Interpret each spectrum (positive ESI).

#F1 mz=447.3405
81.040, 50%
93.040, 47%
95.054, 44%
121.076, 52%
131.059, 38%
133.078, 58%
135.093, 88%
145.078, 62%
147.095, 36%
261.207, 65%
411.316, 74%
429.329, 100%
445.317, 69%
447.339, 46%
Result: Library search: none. Formula candidates: C28H48O2P+ 0.13. Precursor loses H2O to 429.329. Small ions: 121.076 C7H9N2+. RT 6.0 min.

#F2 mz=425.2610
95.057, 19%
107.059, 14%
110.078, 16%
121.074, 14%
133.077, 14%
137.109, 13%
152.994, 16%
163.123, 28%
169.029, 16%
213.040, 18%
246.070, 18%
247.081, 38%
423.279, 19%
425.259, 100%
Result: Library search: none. No confident formula. Small ions: 163.123 C10H15N2+. RT 6.2 min.

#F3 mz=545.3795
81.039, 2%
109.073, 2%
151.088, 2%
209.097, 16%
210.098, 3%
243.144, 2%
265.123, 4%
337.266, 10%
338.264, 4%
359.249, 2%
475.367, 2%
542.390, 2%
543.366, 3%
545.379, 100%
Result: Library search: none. No confident formula. RT 6.3 min.

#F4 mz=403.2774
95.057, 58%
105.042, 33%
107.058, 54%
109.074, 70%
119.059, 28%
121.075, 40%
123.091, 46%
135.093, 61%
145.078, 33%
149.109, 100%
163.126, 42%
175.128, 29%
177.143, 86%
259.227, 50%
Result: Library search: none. No confident formula. Small ions: 123.091 C7H11N2+. RT 6.2 min.

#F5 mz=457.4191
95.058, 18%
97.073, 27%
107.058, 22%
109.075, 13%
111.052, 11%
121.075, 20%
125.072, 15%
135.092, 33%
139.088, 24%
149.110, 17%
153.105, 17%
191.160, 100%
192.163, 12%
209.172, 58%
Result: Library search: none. No confident formula. Small ions: 135.092 C8H11N2+. RT 6.6 min.

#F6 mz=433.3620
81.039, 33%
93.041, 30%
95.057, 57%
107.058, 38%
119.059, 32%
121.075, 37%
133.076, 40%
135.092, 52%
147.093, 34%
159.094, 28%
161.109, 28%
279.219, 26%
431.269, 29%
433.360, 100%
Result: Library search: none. No confident formula. Small ions: 133.076 C8H9N2+. RT 6.1 min.

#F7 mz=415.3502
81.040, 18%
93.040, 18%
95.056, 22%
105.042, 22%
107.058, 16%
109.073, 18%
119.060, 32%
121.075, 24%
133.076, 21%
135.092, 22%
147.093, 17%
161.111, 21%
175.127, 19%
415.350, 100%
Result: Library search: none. No confident formula. Small ions: 135.092 C8H11N2+, 133.076 C8H9N2+, 119.060 C7H7N2+. RT 6.1 min.

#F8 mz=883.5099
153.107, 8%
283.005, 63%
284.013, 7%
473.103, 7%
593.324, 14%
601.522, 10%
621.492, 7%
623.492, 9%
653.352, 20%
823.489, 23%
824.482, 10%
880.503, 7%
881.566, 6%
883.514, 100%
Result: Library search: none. No confident formula. Precursor loses C2H4O2 to 823.489. RT 6.7 min.

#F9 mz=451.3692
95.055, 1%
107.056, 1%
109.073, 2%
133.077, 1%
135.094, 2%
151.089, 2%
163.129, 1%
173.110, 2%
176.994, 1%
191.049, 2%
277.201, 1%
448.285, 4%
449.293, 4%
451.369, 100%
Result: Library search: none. No confident formula. RT 6.2 min.

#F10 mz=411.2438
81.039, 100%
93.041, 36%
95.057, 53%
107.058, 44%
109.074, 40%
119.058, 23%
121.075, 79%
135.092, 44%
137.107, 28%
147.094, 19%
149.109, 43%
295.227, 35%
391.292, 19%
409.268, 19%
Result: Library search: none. No confident formula. Small ions: 137.107 C8H13N2+, 135.092 C8H11N2+. RT 6.3 min.

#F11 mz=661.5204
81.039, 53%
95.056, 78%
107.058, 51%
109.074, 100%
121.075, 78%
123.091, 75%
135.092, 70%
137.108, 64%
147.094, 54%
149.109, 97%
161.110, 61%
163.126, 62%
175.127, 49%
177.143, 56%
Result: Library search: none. No confident formula. Small ions: 137.108 C8H13N2+, 123.091 C7H11N2+. RT 6.3 min.

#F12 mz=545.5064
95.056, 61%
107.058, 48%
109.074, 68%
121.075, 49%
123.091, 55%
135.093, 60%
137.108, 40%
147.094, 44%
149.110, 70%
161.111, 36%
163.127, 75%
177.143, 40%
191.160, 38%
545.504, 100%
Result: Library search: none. No confident formula. Small ions: 137.108 C8H13N2+. RT 6.3 min.

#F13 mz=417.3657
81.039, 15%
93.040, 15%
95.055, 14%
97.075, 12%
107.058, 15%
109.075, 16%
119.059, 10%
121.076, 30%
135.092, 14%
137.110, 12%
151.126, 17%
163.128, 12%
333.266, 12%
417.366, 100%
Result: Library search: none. No confident formula. Small ions: 135.092 C8H11N2+, 121.076 C7H9N2+. RT 7.0 min.

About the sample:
Organism: Suillus umbonatus
MS platform: impact HD
Extract: methanol
Material: mushroom fruiting body tissue
Setting: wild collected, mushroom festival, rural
Title: Mount Pisgah Mushrooms 2019 Samples
Keywords: Mushrooms, Mount Pisgah
Accession: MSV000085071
